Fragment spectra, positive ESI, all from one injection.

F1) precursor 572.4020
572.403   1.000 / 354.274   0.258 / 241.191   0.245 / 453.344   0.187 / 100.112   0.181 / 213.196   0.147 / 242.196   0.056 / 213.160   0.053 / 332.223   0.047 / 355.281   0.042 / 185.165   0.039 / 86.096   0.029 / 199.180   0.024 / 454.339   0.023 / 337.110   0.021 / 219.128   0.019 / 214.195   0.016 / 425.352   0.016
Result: Small ions: 100.112 C6H14N+, 86.096 C5H12N+. Formula: undetermined. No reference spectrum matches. RT = 177 s

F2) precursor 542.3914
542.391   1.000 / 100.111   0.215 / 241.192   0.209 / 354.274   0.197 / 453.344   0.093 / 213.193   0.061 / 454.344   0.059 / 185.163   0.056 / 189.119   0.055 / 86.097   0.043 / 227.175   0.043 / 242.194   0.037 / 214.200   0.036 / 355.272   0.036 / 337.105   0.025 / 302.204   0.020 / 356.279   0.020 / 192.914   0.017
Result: Small ions: 100.111 C6H14N+, 86.097 C5H12N+. Possible markers: 86.097 (leucine or isoleucine immonium). Formula: undetermined. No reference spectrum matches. RT = 183 s

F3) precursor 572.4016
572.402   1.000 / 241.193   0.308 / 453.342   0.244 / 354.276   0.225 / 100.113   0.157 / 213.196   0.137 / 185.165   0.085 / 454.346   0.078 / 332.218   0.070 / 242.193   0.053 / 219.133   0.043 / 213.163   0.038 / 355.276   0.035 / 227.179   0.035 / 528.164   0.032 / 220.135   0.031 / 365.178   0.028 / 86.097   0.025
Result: Small ions: 100.113 C6H14N+, 86.097 C5H12N+. Formula: undetermined. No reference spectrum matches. RT = 175 s

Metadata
Sample origin: Homo sapiens
Acquired on: impact
Material: feces
Time: day 0
Extract: ethanol-water (9:1)
Method: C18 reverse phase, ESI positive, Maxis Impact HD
Clinical group: healthy
Project: Malawi Legume Study
Tags: Stool, metabolomics
